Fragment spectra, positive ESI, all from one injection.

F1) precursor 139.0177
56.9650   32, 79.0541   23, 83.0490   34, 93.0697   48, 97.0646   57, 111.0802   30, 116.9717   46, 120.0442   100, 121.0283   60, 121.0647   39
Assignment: Reads as calcium adduct ion (CaC4H7N2O+). This scan alone may not settle the call. Estimated probability 0.77. Retention time: 6.9 min.

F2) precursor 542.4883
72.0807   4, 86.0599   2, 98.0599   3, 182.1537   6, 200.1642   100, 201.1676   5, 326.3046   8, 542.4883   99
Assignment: Ion formula probably C31H64N3O4+. Estimated probability 0.58. Retention time: 7.0 min.
Assigned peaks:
182.1537 C11H20NO+
200.1642 C11H22NO2+
326.3046 C20H40NO2+
542.4883 precursor

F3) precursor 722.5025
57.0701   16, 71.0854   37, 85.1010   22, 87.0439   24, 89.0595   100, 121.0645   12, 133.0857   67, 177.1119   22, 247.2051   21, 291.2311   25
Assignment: [M+NH4]+ of C37H68O12; a weak lead is CCCCCCCCCc1ccc(OCCOCCOCCOCCOCCOCCOCCOCCOCCOCCOCCO)cc1 or something close to it. Class: Phenol ethers. Estimated probability 0.52. Retention time: 7.0 min.
Assigned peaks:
57.0701 C4H9+
71.0854 C5H11+
85.1010 C6H13+
87.0439 C4H7O2+
89.0595 C4H9O2+
121.0645 C8H9O+
133.0857 C6H13O3+
177.1119 C8H17O4+
247.2051 C17H27O+
291.2311 C19H31O2+
Candidates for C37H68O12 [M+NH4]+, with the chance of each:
CCCCCCCCCc1ccc(OCCOCCOCCOCCOCCOCCOCCOCCOCCOCCOCCO)cc1: 37%
CCCCCCC(C)(C)c1ccc(OCCOCCOCCOCCOCCOCCOCCOCCOCCOCCOCCO)cc1: 11%
CCC(C)CCC(CC)c1ccc(OCCOCCOCCOCCOCCOCCOCCOCCOCCOCCOCCO)cc1: 6%
none of these: 46%

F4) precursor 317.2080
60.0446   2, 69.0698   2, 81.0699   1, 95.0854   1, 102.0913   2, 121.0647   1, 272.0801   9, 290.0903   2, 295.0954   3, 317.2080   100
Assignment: Ion formula probably C18H30NaO3+. Retention time: 6.8 min.

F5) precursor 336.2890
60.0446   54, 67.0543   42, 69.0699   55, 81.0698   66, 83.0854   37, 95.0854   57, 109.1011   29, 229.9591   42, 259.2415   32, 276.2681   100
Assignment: Composition C21H38NO2+; not identified further. Estimated probability 1.00. Retention time: 6.9 min.
Assigned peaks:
60.0446 C2H6NO+
67.0543 C5H7+
69.0699 C5H9+
81.0698 C6H9+
83.0854 C6H11+
95.0854 C7H11+
109.1011 C8H13+
259.2415 C19H31+ loss of C2H7NO2
276.2681 C19H34N+ loss of C2H4O2
Candidates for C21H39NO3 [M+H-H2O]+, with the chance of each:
CCCCCCCCCCCCCC1=C(C(O)C(CO)NC(C)=O)C1: 13%
none of these: 87%

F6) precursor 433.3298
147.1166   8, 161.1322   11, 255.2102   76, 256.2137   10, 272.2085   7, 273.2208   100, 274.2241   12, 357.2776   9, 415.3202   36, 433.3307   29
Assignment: [M+H]+ of C27H44O4; a weak lead is Barbourgenin, CC1C2C(CC3C4CCC5CC(O)CCC5(C)C4CCC32C)OC12CCC(CO)CO2 or something close to it. Estimated probability 0.50. Retention time: 7.0 min.
Assigned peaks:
147.1166 C11H15+
161.1322 C12H17+
255.2102 C19H27+
273.2208 C19H29O+
357.2776 C24H37O2+ loss of C3H8O2
415.3202 C27H43O3+ loss of H2O
433.3307 precursor

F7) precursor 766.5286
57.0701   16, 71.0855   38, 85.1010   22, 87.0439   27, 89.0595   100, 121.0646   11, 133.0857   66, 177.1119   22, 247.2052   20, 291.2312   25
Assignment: [M+NH4]+ of C39H72O13; a weak lead is CCCCCCCCCc1ccc(OCCOCCOCCOCCOCCOCCOCCOCCOCCOCCOCCOCCO)cc1 or something close to it. Estimated probability 0.52. Retention time: 7.0 min.
Assigned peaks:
57.0701 C4H9+
71.0855 C5H11+
85.1010 C6H13+
87.0439 C4H7O2+
89.0595 C4H9O2+
121.0646 C8H9O+
133.0857 C6H13O3+
177.1119 C8H17O4+
247.2052 C17H27O+
291.2312 C19H31O2+
Candidates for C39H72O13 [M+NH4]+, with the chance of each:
CCCCCCCCCc1ccc(OCCOCCOCCOCCOCCOCCOCCOCCOCCOCCOCCOCCO)cc1: 33%
CCCCCCC(C)(C)c1ccc(OCCOCCOCCOCCOCCOCCOCCOCCOCCOCCOCCOCCO)cc1: 4%
none of these: 63%

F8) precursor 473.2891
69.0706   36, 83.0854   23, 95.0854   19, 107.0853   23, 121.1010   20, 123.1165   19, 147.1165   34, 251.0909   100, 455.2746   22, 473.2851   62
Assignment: Fragments with one fitting formula: 147.1165 C11H15+, 123.1165 C9H15+, 107.0853 C8H11+, 95.0854 C7H11+, 83.0854 C6H11+. Formula: undetermined. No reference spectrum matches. Retention time: 6.9 min.

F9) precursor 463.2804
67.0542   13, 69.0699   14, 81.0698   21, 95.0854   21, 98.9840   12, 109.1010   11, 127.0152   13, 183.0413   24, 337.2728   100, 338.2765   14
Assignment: [M+H]+ of C23H43O7P; a weak lead is CCCCCC=CCC=CCCCCCCCC(=O)OCC(O)COP(=O)(O)OCC or something close to it. Class: Glycerophospholipids. Estimated probability 0.59. Retention time: 6.9 min.
Assigned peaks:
67.0542 C5H7+
69.0699 C5H9+
81.0698 C6H9+
95.0854 C7H11+
98.9840 H4O4P+
109.1010 C8H13+
127.0152 C2H8O4P+
183.0413 C5H12O5P+
337.2728 C21H37O3+
Candidates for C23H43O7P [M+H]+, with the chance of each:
CCCCCC=CCC=CCCCCCCCC(=O)OCC(O)COP(=O)(O)OCC: 59%
CCCCCC=CCC=CCCCCCCCC(=O)OC(CO)COP(=O)(O)OCC (in silico): 3%
none of these: 38%

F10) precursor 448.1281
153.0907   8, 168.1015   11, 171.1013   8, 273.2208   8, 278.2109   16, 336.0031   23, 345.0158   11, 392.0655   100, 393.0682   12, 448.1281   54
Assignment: Precursor loses C4H8 to 392.0655. Fragments with one fitting formula: 171.1013 C9H15O3+, 153.0907 C9H13O2+. Formula candidates: C18H28NO8P2+ (score 0.31, explains 73%). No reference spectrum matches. Retention time: 6.9 min.

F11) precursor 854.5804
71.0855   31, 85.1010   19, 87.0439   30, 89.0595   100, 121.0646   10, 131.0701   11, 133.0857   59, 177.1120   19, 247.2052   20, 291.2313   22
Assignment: [M+NH4]+ of C43H80O15; a weak lead is CCCCCCCCCc1ccc(OCCOCCOCCOCCOCCOCCOCCOCCOCCOCCOCCOCCOCCOCCO)cc1 or something close to it. Class: Phenol ethers. Estimated probability 0.52. Retention time: 7.0 min.
Assigned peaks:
71.0855 C5H11+
85.1010 C6H13+
87.0439 C4H7O2+
89.0595 C4H9O2+
121.0646 C8H9O+
131.0701 C6H11O3+
133.0857 C6H13O3+
177.1120 C8H17O4+
247.2052 C17H27O+
291.2313 C19H31O2+
Candidates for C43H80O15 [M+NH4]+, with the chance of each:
CCCCCCCCCc1ccc(OCCOCCOCCOCCOCCOCCOCCOCCOCCOCCOCCOCCOCCOCCO)cc1: 33%
CCC(C)CCC(CC)c1ccc(OCCOCCOCCOCCOCCOCCOCCOCCOCCOCCOCCOCCOCCOCCO)cc1: 6%
CCCCCCC(C)(C)c1ccc(OCCOCCOCCOCCOCCOCCOCCOCCOCCOCCOCCOCCOCCOCCO)cc1: 4%
none of these: 57%

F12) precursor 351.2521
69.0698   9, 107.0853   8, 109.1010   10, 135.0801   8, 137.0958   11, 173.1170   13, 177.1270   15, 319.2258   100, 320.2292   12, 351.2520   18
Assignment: Likely formula C21H34O4 ([M+H]+, ion C21H35O4+). Estimated probability 0.81. Retention time: 6.9 min.
Assigned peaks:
69.0698 C5H9+
107.0853 C8H11+
109.1010 C8H13+
135.0801 C9H11O+
137.0958 C9H13O+
173.1170 C9H17O3+
177.1270 C12H17O+
319.2258 C20H31O3+ loss of CH4O
351.2520 precursor

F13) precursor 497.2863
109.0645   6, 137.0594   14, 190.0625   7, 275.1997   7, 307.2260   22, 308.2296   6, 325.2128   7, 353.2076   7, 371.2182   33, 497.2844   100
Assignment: Ion formula probably C28H42NaO6+. Estimated probability 0.63. Retention time: 6.9 min.
Assigned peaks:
109.0645 C7H9O+
137.0594 C8H9O2+
190.0625 C11H10O3+•
275.1997 C18H27O2+
307.2260 C19H31O3+
325.2128 C20H30NaO2+
353.2076 C21H30NaO3+
371.2182 C21H32NaO4+
497.2844 precursor

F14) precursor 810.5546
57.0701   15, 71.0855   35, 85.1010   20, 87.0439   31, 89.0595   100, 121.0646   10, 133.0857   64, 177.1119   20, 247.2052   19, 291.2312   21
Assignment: [M+NH4]+ of C41H76O14; a weak lead is CCCCCCCCCc1ccc(OCCOCCOCCOCCOCCOCCOCCOCCOCCOCCOCCOCCOCCO)cc1 or something close to it. Estimated probability 0.52. Retention time: 7.0 min.
Assigned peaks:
57.0701 C4H9+
71.0855 C5H11+
85.1010 C6H13+
87.0439 C4H7O2+
89.0595 C4H9O2+
121.0646 C8H9O+
133.0857 C6H13O3+
177.1119 C8H17O4+
247.2052 C17H27O+
291.2312 C19H31O2+
Candidates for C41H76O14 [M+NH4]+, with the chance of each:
CCCCCCCCCc1ccc(OCCOCCOCCOCCOCCOCCOCCOCCOCCOCCOCCOCCOCCO)cc1: 23%
CCCCCCC(C)(C)c1ccc(OCCOCCOCCOCCOCCOCCOCCOCCOCCOCCOCCOCCOCCO)cc1: 5%
CCC(C)CCC(CC)c1ccc(OCCOCCOCCOCCOCCOCCOCCOCCOCCOCCOCCOCCOCCO)cc1: 5%
CCCCCC(C)(CC)c1ccc(OCCOCCOCCOCCOCCOCCOCCOCCOCCOCCOCCOCCOCCO)cc1: 3%
none of these: 64%

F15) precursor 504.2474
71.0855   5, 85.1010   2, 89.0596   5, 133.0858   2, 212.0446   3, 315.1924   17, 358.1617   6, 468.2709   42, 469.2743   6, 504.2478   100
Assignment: Precursor loses HCl to 468.2709. Fragments with one fitting formula: 133.0858 C6H13O3+, 89.0596 C4H9O2+, 85.1010 C6H13+, 71.0855 C5H11+. Formula: undetermined. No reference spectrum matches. Retention time: 6.9 min.

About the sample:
Organism or sample type: Alternaria
Mass spectrometer: Q Exactive
Run details: method: C18 reverse phase, positive ESI, Q Exactive; time: 3 weeks; extract: ethyl acetate; material: fungal culture extract
Project: Chemical and Genetic Fungal Diversity
